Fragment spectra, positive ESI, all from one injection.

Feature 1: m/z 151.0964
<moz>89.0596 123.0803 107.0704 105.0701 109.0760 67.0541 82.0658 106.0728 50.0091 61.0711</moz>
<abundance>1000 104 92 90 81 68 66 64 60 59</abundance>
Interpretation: [M+H]+ of C6H14O4, probably Triethylene glycol, OCCOCCOCCO. Confidence 0.78. It comes off at 2.9 min.
Peak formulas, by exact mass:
m/z 107.0704 C4H11O3+ (loss of C2H4O)
m/z 89.0596 C4H9O2+ from *CCOCCO
m/z 67.0541 C5H7+ (loss of CH8O4)
Possible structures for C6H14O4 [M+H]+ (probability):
Triethylene glycol, OCCOCCOCCO, p=78%
none of these, p=22%

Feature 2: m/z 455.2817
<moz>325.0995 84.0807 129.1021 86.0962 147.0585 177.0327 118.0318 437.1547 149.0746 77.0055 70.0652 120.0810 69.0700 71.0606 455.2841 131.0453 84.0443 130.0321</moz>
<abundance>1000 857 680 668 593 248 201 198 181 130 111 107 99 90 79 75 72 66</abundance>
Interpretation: By mass alone: 129.1021 C6H13N2O+, 120.0810 C8H10N+, 86.0962 C5H12N+, 84.0807 C5H10N+, 84.0443 C4H6NO+, 71.0606 C3H7N2+, 70.0652 C4H8N+, 69.0700 C5H9+. Formula: undetermined. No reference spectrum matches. It comes off at 3.0 min.

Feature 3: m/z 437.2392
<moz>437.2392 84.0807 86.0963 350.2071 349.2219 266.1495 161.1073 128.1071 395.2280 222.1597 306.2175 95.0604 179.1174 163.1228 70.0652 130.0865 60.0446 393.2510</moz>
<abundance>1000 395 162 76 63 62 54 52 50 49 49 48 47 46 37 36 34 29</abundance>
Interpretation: Losses from the precursor: C2H2O to 395.2280. By mass alone: 163.1228 C10H15N2+, 161.1073 C10H13N2+, 130.0865 C6H12NO2+, 128.1071 C7H14NO+, 95.0604 C5H7N2+, 86.0963 C5H12N+, 84.0807 C5H10N+, 70.0652 C4H8N+, 60.0446 C2H6NO+. Tentative formulas, best first: C21H33N4O6+, score 0.31. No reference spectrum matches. It comes off at 3.2 min.

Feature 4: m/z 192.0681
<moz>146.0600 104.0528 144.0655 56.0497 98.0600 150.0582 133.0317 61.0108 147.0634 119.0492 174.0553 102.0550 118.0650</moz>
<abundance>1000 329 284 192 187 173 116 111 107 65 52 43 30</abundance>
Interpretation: [M+H]+ of C7H13NO3S, probably N-acetyl-dl-methionine, CSCCC(NC(C)=O)C(=O)O. Confidence 0.87. It comes off at 3.2 min.
Peak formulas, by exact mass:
m/z 150.0582 C5H12NO2S+ (loss of C2H2O)
m/z 144.0655 C6H10NO3+ (loss of CH4S)
m/z 133.0317 C5H9O2S+ from *C(CCSC)C(=O)O
m/z 104.0528 C4H10NS+ (loss of C3H4O3)
m/z 102.0550 C4H8NO2+ (loss of C3H6OS)
m/z 98.0600 C5H8NO+ (loss of C2H6O2S)
m/z 61.0108 C2H5S+ (loss of C5H9NO3)
m/z 56.0497 C3H6N+ (loss of C4H8O3S)
Possible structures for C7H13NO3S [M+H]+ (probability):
N-acetyl-dl-methionine, CSCCC(NC(C)=O)C(=O)O, p=87%
none of these, p=13%

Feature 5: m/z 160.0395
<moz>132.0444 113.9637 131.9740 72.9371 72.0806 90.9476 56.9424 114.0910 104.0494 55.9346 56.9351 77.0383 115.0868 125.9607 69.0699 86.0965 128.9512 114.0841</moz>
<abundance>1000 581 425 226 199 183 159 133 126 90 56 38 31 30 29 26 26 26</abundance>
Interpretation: The ion is C9H6NO2+. Possibly formed in the source. Much of the strong signal is not assigned to this ion. It comes off at 3.3 min.

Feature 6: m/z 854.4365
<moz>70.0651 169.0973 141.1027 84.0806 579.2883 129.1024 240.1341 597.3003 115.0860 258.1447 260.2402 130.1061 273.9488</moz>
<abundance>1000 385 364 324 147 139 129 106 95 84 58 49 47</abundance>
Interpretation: By mass alone: 169.0973 C8H13N2O2+, 141.1027 C7H13N2O+, 129.1024 C6H13N2O+, 115.0860 C5H11N2O+, 84.0806 C5H10N+, 70.0651 C4H8N+. Formula: undetermined. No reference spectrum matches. It comes off at 3.3 min.

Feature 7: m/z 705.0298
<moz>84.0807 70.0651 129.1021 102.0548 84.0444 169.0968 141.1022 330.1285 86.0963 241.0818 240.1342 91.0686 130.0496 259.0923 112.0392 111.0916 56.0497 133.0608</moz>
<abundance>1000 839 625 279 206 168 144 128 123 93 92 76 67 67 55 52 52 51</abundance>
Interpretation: By mass alone: 169.0968 C8H13N2O2+, 141.1022 C7H13N2O+, 130.0496 C5H8NO3+, 129.1021 C6H13N2O+, 112.0392 C5H6NO2+, 111.0916 C6H11N2+, 102.0548 C4H8NO2+, 86.0963 C5H12N+, 84.0807 C5H10N+, 84.0444 C4H6NO+, 70.0651 C4H8N+, 56.0497 C3H6N+. Formula: undetermined. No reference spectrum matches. It comes off at 3.3 min.

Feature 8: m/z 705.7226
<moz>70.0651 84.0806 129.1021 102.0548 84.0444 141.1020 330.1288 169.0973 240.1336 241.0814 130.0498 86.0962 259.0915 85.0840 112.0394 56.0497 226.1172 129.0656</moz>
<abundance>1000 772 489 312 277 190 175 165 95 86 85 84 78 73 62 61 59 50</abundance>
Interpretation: By mass alone: 169.0973 C8H13N2O2+, 141.1020 C7H13N2O+, 130.0498 C5H8NO3+, 129.1021 C6H13N2O+, 112.0394 C5H6NO2+, 102.0548 C4H8NO2+, 86.0962 C5H12N+, 84.0806 C5H10N+, 84.0444 C4H6NO+, 70.0651 C4H8N+, 56.0497 C3H6N+. Tentative formulas, best first: C46H93N2O2+, score 0.47. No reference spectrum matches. It comes off at 3.3 min.

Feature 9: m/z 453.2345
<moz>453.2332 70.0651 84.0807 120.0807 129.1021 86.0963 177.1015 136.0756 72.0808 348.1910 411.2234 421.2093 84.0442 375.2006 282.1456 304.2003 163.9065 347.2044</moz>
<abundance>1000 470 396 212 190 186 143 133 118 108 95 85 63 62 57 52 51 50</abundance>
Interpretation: Tentative composition C21H33N4O7+. This ion alone may not settle the call. Confidence 0.79. It comes off at 3.3 min.
Peak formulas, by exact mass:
m/z 453.2332 C21H33N4O7+ (precursor)
m/z 421.2093 C20H29N4O6+ (loss of CH4O)
m/z 411.2234 C19H31N4O6+ (loss of C2H2O)
m/z 375.2006 C16H29N3O7+•
m/z 348.1910 C18H26N3O4+ (loss of C3H7NO3)
m/z 304.2003 C17H26N3O2+ (loss of C4H7NO5)
m/z 177.1015 C10H13N2O+
m/z 136.0756 C8H10NO+
m/z 129.1021 C6H13N2O+
m/z 120.0807 C8H10N+
m/z 86.0963 C5H12N+
m/z 84.0807 C5H10N+
m/z 84.0442 C4H6NO+
m/z 72.0808 C4H10N+
m/z 70.0651 C4H8N+

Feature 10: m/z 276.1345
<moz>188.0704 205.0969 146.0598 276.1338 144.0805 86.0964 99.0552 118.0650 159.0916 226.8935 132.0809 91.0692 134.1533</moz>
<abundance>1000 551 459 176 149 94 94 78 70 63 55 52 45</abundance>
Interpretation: [M+H]+ of C14H17N3O3; probably Alanyl-tryptophan, CC(N)C(=O)NC(Cc1c[nH]c2ccccc12)C(=O)O or a near isomer. Confidence 0.72. It comes off at 3.4 min.
Peak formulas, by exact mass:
m/z 276.1338 C14H18N3O3+ (precursor)
m/z 205.0969 C11H13N2O2+ (loss of C3H5NO)
m/z 188.0704 C11H10NO2+ (loss of C3H8N2O)
m/z 159.0916 C10H11N2+ (loss of C4H7NO3)
m/z 146.0598 C9H8NO+ (loss of C5H10N2O2)
m/z 144.0805 C10H10N+ (loss of C4H8N2O3)
m/z 132.0809 C9H10N+ (loss of C5H8N2O3)
m/z 118.0650 C8H8N+ (loss of C6H10N2O3)
m/z 99.0552 C4H7N2O+ (loss of C10H11NO2)
m/z 86.0964 C5H12N+ (loss of C9H6N2O3)
Possible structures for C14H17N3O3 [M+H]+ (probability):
Alanyl-tryptophan, CC(N)C(=O)NC(Cc1c[nH]c2ccccc12)C(=O)O, p=72%
none of these, p=28%

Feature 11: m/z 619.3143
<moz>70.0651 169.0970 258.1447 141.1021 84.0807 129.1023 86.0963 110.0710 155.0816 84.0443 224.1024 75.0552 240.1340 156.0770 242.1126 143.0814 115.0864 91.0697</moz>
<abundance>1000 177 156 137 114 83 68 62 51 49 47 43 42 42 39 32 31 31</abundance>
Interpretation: By mass alone: 169.0970 C8H13N2O2+, 155.0816 C7H11N2O2+, 141.1021 C7H13N2O+, 129.1023 C6H13N2O+, 110.0710 C5H8N3+, 86.0963 C5H12N+, 84.0807 C5H10N+, 70.0651 C4H8N+. Formula: undetermined. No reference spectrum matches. It comes off at 3.4 min.

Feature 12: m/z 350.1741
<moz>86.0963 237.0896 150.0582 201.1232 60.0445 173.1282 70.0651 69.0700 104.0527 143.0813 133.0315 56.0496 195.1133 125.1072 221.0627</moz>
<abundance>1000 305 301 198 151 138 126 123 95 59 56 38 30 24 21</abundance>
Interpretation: [M+H]+ of C14H27N3O5S; a weak lead is Ile-Ser-Met, CCC(C)C(N)C(=O)NC(CO)C(=O)NC(CCSC)C(=O)O or something close to it. Confidence 0.54. It comes off at 3.6 min.
Peak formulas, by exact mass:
m/z 237.0896 C8H17N2O4S+ (loss of C6H11NO)
m/z 201.1232 C9H17N2O3+ (loss of C5H11NO2S)
m/z 173.1282 C8H17N2O2+ (loss of C6H11NO3S)
m/z 150.0582 C5H12NO2S+
m/z 143.0813 C6H11N2O2+
m/z 133.0315 C5H9O2S+
m/z 104.0527 C4H10NS+
m/z 86.0963 C5H12N+
m/z 70.0651 C4H8N+
m/z 69.0700 C5H9+
m/z 60.0445 C2H6NO+
Possible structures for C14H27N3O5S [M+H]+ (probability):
Ile-Ser-Met, CCC(C)C(N)C(=O)NC(CO)C(=O)NC(CCSC)C(=O)O, p=54%
none of these, p=46%

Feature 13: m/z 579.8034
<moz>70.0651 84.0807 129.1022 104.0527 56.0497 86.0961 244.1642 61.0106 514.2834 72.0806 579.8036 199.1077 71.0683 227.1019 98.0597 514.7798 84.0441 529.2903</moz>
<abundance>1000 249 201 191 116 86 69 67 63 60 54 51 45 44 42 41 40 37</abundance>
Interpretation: By mass alone: 129.1022 C6H13N2O+, 86.0961 C5H12N+, 84.0807 C5H10N+, 72.0806 C4H10N+, 70.0651 C4H8N+, 56.0497 C3H6N+. Formula: undetermined. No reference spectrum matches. It comes off at 3.7 min.

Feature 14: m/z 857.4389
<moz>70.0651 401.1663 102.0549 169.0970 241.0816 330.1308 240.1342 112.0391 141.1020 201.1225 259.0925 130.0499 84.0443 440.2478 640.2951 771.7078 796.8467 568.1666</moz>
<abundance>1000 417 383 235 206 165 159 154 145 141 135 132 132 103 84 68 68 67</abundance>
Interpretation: By mass alone: 169.0970 C8H13N2O2+, 141.1020 C7H13N2O+, 130.0499 C5H8NO3+, 112.0391 C5H6NO2+, 102.0549 C4H8NO2+, 84.0443 C4H6NO+, 70.0651 C4H8N+. Formula: undetermined. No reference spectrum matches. It comes off at 3.9 min.

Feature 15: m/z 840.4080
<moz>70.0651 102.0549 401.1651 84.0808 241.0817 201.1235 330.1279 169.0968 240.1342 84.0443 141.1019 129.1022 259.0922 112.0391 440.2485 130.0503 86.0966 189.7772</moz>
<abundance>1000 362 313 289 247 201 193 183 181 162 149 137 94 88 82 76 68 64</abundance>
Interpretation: By mass alone: 169.0968 C8H13N2O2+, 141.1019 C7H13N2O+, 130.0503 C5H8NO3+, 129.1022 C6H13N2O+, 112.0391 C5H6NO2+, 102.0549 C4H8NO2+, 86.0966 C5H12N+, 84.0808 C5H10N+, 84.0443 C4H6NO+, 70.0651 C4H8N+. Formula: undetermined. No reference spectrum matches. It comes off at 3.9 min.

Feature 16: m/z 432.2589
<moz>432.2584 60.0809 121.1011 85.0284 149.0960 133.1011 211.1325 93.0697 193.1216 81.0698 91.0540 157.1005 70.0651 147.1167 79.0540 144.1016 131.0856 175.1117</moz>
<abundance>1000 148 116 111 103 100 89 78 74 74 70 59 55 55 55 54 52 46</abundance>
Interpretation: Tentative composition C21H38NO8+. Confidence 0.88. It comes off at 4.1 min.
Peak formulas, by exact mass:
m/z 432.2584 C21H38NO8+ (precursor)
m/z 211.1325 C12H19O3+
m/z 193.1216 C12H17O2+
m/z 175.1117 C12H15O+
m/z 157.1005 C12H13+
m/z 149.0960 C10H13O+
m/z 147.1167 C11H15+
m/z 144.1016 C7H14NO2+
m/z 133.1011 C10H13+
m/z 131.0856 C10H11+
m/z 121.1011 C9H13+
m/z 93.0697 C7H9+
m/z 91.0540 C7H7+
m/z 85.0284 C4H5O2+
m/z 81.0698 C6H9+
m/z 79.0540 C6H7+
m/z 70.0651 C4H8N+
m/z 60.0809 C3H10N+

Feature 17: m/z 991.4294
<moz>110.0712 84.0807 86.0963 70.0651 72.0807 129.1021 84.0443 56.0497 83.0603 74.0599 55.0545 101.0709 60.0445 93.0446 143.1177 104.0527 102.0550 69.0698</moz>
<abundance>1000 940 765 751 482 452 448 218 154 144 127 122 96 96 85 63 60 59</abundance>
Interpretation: By mass alone: 143.1177 C7H15N2O+, 129.1021 C6H13N2O+, 110.0712 C5H8N3+, 102.0550 C4H8NO2+, 101.0709 C4H9N2O+, 93.0446 C5H5N2+, 86.0963 C5H12N+, 84.0807 C5H10N+, 84.0443 C4H6NO+, 83.0603 C4H7N2+, 74.0599 C3H8NO+, 72.0807 C4H10N+, 70.0651 C4H8N+, 69.0698 C5H9+, 60.0445 C2H6NO+, 56.0497 C3H6N+, 55.0545 C4H7+. Formula: undetermined. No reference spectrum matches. It comes off at 4.1 min.

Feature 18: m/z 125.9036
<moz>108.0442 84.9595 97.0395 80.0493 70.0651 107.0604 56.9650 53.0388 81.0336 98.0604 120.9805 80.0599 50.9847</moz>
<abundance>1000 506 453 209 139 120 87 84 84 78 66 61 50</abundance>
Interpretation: Formula: undetermined. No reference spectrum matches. It comes off at 4.1 min.

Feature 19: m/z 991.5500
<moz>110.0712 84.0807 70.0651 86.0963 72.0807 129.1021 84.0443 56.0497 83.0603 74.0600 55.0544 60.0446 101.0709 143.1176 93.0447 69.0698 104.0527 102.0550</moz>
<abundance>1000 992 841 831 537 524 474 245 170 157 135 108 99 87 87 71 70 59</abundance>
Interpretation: By mass alone: 143.1176 C7H15N2O+, 129.1021 C6H13N2O+, 110.0712 C5H8N3+, 102.0550 C4H8NO2+, 101.0709 C4H9N2O+, 93.0447 C5H5N2+, 86.0963 C5H12N+, 84.0807 C5H10N+, 84.0443 C4H6NO+, 83.0603 C4H7N2+, 74.0600 C3H8NO+, 72.0807 C4H10N+, 70.0651 C4H8N+, 69.0698 C5H9+, 60.0446 C2H6NO+, 56.0497 C3H6N+, 55.0544 C4H7+. Formula: undetermined. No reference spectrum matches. It comes off at 4.2 min.

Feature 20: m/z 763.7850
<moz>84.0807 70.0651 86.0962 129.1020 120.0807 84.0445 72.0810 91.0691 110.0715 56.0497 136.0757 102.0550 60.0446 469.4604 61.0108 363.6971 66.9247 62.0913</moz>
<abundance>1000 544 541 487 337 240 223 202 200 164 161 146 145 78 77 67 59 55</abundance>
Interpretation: By mass alone: 136.0757 C8H10NO+, 129.1020 C6H13N2O+, 120.0807 C8H10N+, 102.0550 C4H8NO2+, 86.0962 C5H12N+, 84.0807 C5H10N+, 84.0445 C4H6NO+, 72.0810 C4H10N+, 70.0651 C4H8N+, 60.0446 C2H6NO+, 56.0497 C3H6N+. Formula: undetermined. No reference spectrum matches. It comes off at 4.4 min.

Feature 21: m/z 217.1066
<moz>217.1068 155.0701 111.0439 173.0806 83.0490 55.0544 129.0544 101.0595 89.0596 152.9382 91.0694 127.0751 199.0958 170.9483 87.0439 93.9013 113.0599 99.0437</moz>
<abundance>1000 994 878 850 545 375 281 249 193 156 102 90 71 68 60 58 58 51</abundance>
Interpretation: Likely formula C10H16O5 ([M+H]+, ion C10H17O5+). Confidence 0.87. It comes off at 4.4 min.
Peak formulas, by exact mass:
m/z 217.1068 C10H17O5+ (precursor)
m/z 199.0958 C10H15O4+ (loss of H2O)
m/z 173.0806 C8H13O4+ (loss of C2H4O)
m/z 155.0701 C8H11O3+ (loss of C2H6O2)
m/z 129.0544 C6H9O3+ (loss of C4H8O2)
m/z 127.0751 C7H11O2+ (loss of C3H6O3)
m/z 113.0599 C6H9O2+ (loss of C4H8O3)
m/z 111.0439 C6H7O2+ (loss of C4H10O3)
m/z 101.0595 C5H9O2+ (loss of C5H8O3)
m/z 99.0437 C5H7O2+ (loss of C5H10O3)
m/z 89.0596 C4H9O2+ (loss of C6H8O3)
m/z 87.0439 C4H7O2+ (loss of C6H10O3)
m/z 83.0490 C5H7O+ (loss of C5H10O4)
m/z 55.0544 C4H7+ (loss of C6H10O5)
Possible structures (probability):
Lactone G (AA-DEG), O=C1CCCCC(=O)OCCOCCO1 as [M+H]+, p=30%
bis(2-hydroxyethyl) hexanedioate, O=C(CCCCC(=O)OCCO)OCCO as [M+H-H2O]+, p=14%
none of these, p=56%

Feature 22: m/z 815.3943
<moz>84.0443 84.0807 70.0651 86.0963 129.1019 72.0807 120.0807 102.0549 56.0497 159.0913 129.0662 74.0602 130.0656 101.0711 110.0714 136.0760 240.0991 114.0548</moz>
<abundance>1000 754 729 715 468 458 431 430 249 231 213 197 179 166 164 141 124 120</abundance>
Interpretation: By mass alone: 159.0913 C10H11N2+, 136.0760 C8H10NO+, 130.0656 C9H8N+, 129.1019 C6H13N2O+, 129.0662 C5H9N2O2+, 120.0807 C8H10N+, 114.0548 C5H8NO2+, 102.0549 C4H8NO2+, 101.0711 C4H9N2O+, 86.0963 C5H12N+, 84.0807 C5H10N+, 84.0443 C4H6NO+, 74.0602 C3H8NO+, 72.0807 C4H10N+, 70.0651 C4H8N+, 56.0497 C3H6N+. Formula: undetermined. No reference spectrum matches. It comes off at 4.5 min.

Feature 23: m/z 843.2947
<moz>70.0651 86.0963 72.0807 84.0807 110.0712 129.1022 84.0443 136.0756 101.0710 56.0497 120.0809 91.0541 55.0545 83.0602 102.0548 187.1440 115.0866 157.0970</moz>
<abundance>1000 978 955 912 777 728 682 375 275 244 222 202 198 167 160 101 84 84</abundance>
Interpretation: By mass alone: 157.0970 C7H13N2O2+, 136.0756 C8H10NO+, 129.1022 C6H13N2O+, 120.0809 C8H10N+, 115.0866 C5H11N2O+, 110.0712 C5H8N3+, 102.0548 C4H8NO2+, 101.0710 C4H9N2O+, 91.0541 C7H7+, 86.0963 C5H12N+, 84.0807 C5H10N+, 84.0443 C4H6NO+, 83.0602 C4H7N2+, 72.0807 C4H10N+, 70.0651 C4H8N+, 56.0497 C3H6N+, 55.0545 C4H7+. Formula: undetermined. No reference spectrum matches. It comes off at 4.5 min.

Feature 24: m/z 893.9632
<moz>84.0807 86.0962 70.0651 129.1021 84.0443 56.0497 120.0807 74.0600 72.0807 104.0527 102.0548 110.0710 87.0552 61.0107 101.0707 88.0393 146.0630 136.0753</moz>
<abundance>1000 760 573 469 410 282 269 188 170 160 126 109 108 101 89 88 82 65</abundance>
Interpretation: By mass alone: 129.1021 C6H13N2O+, 120.0807 C8H10N+, 110.0710 C5H8N3+, 102.0548 C4H8NO2+, 101.0707 C4H9N2O+, 88.0393 C3H6NO2+, 87.0552 C3H7N2O+, 86.0962 C5H12N+, 84.0807 C5H10N+, 84.0443 C4H6NO+, 74.0600 C3H8NO+, 72.0807 C4H10N+, 70.0651 C4H8N+, 56.0497 C3H6N+. Formula: undetermined. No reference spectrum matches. It comes off at 4.6 min.

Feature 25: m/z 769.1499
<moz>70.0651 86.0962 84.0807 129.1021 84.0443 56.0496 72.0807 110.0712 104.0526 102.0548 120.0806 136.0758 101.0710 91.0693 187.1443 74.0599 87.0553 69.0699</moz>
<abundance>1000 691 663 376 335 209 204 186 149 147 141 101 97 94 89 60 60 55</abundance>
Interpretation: By mass alone: 136.0758 C8H10NO+, 129.1021 C6H13N2O+, 120.0806 C8H10N+, 110.0712 C5H8N3+, 102.0548 C4H8NO2+, 101.0710 C4H9N2O+, 87.0553 C3H7N2O+, 86.0962 C5H12N+, 84.0807 C5H10N+, 84.0443 C4H6NO+, 74.0599 C3H8NO+, 72.0807 C4H10N+, 70.0651 C4H8N+, 69.0699 C5H9+, 56.0496 C3H6N+. Formula: undetermined. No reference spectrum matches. It comes off at 4.7 min.

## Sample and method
Organism: Mus musculus
Instrument: Q Exactive
Preparation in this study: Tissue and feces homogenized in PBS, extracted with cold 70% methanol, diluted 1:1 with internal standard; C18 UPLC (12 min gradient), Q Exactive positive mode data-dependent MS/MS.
Run details: extract: 70% methanol; genotype: Baat knockout; material: jejunum
Dataset: BAAT knockout mouse metabolome
